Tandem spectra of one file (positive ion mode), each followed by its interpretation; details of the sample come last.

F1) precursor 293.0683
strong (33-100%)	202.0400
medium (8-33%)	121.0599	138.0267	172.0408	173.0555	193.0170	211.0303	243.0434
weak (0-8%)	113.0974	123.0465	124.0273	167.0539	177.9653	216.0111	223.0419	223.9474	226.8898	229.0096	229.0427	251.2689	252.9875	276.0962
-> By mass alone: 113.0974 C7H13O+. Observed at 0.8 min.

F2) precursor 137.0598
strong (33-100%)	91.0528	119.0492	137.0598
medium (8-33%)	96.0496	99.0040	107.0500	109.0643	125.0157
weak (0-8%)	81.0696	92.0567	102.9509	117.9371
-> C8H9O2+; most likely C8H8O2 as [M+H]+. No structure assigned. This scan alone may not settle the call. Observed at 0.8 min.
Fragment ions: m/z 137.0598 precursor; m/z 119.0492 C8H7O+ (H2O lost); m/z 109.0643 C7H9O+ (CO lost); m/z 107.0500 C7H7O+ (CH2O lost); m/z 81.0696 C6H9+ (C2O2 lost)
Ranked candidates for C8H8O2 [M+H]+: 2'-Hydroxyacetophenone, CC(=O)c1ccccc1O (0.45); Phenylacetic acid, O=C(O)Cc1ccccc1 (0.11); 1-[5-(hydroxymethylidene)cyclopenta-1,3-dien-1-yl]ethanone, CC(=O)C1=CC=CC1=CO (0.04); not listed (0.40)

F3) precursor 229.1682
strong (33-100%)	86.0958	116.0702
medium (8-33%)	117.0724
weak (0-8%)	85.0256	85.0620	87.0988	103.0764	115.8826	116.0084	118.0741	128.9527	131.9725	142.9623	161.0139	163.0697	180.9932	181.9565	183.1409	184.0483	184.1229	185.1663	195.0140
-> By mass alone: 86.0958 C5H12N+. Often a marker: 86.0958 (leucine or isoleucine immonium); isomers are possible. Observed at 1.0 min.

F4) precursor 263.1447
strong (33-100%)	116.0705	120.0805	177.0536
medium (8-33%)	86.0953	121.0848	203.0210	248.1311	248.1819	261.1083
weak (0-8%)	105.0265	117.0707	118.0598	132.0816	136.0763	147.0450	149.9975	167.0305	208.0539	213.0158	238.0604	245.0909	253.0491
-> By mass alone: 117.0707 C9H9+, 86.0953 C5H12N+. Observed at 1.8 min.

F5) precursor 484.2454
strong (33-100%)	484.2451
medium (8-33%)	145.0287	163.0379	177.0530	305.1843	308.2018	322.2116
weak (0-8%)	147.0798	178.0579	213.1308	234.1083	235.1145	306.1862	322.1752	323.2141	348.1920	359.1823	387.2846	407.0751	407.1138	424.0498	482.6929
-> C26H34N3O6+; most likely C26H33N3O6 as [M+H]+. No structure assigned. Observed at 2.7 min.
Fragment ions: m/z 484.2451 precursor; m/z 348.1920 C18H26N3O4+ (C8H8O2 lost); m/z 323.2141 C21H27N2O+ (C5H7NO5 lost); m/z 322.2116 C17H28N3O3+ (C9H6O3 lost); m/z 322.1752 C16H24N3O4+ (C10H10O2 lost); m/z 308.2018 C21H26NO+ (C5H8N2O5 lost); m/z 306.1862 C21H24NO+ (C5H10N2O5 lost); m/z 305.1843 C17H25N2O3+ (C9H9NO3 lost); m/z 234.1083 C8H16N3O5+; m/z 147.0798 C10H11O+; m/z 145.0287 C9H5O2+
Ranked candidates for C26H33N3O6 [M+H]+: Caffeoyl,feruloyl-spermidine, COc1cc(C=CC(=O)NCCCCNCCCNC(=O)C=Cc2ccc(O)c(O)c2)ccc1O (0.32); COc1cc(C=CC(=O)NCCCNCCCCNC(=O)C=Cc2ccc(O)c(O)c2)ccc1O (in silico) (0.10); not listed (0.58)

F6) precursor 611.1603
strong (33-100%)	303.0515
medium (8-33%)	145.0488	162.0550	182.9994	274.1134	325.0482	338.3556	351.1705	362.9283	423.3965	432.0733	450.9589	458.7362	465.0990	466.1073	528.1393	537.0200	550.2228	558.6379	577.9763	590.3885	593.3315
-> Ion formula C27H31O16+; adduct and structure open. Much of the strong signal is not assigned to this ion. Observed at 2.7 min.

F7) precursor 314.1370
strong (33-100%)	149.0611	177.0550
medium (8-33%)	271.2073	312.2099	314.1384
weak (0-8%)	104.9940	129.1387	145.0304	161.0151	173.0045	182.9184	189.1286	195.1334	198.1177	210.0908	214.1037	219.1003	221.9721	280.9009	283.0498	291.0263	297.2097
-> Tentative composition C18H20NO4+. This scan alone may not settle the call. Observed at 3.3 min.
Fragment ions: m/z 314.1384 precursor; m/z 219.1003 C13H15O3+ (C5H5NO lost); m/z 210.0908 C14H12NO+ (C4H8O3 lost); m/z 189.1286 C13H17O+ (C5H3NO3 lost); m/z 177.0550 C10H9O3+ (C8H11NO lost); m/z 149.0611 C9H9O2+ (C9H11NO2 lost)

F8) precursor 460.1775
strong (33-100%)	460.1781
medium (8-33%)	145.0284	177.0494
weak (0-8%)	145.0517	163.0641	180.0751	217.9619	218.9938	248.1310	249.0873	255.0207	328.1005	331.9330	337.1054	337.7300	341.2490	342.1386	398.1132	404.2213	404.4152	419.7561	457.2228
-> Tentative composition C27H26NO6+. This scan alone may not settle the call. Observed at 3.5 min.

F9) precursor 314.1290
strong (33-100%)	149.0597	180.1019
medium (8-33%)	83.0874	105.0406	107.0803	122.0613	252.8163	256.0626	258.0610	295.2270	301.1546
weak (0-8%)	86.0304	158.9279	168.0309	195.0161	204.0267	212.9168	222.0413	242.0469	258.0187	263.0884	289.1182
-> By mass alone: 122.0613 C7H8NO+, 107.0803 C3H11N2O2+. Observed at 4.6 min.

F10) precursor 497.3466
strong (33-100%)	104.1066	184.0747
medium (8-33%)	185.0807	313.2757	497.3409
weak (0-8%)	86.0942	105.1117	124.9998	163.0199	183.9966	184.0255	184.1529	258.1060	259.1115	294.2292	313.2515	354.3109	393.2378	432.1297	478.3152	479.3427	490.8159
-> Ion formula C24H51NO7P+; adduct and structure open. The selected precursor is its M+1 isotope peak. Observed at 6.1 min.

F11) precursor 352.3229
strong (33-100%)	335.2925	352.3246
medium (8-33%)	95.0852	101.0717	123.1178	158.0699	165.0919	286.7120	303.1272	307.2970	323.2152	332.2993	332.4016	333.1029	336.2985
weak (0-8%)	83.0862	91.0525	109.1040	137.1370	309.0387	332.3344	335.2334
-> Formula candidates: C22H42NO2+ (score 0.65, explains 32%). The first would be C22H41NO2 as [M+H]+. Assuming C22H42NO2+: fragment formulas: 335.2925 C22H39O2+, 165.0919 C10H13O2+, 123.1178 C9H15+, 95.0852 C7H11+, 83.0862 C6H11+. Observed at 6.9 min.

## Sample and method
Source: Homo sapiens
MS platform: impact
Extract: ethanol-water (9:1)
Clinical group: healthy
Method: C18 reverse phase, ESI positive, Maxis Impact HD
Time: day 2
Material: feces
Dataset: Malawi Legume Study
Keywords: Stool, metabolomics
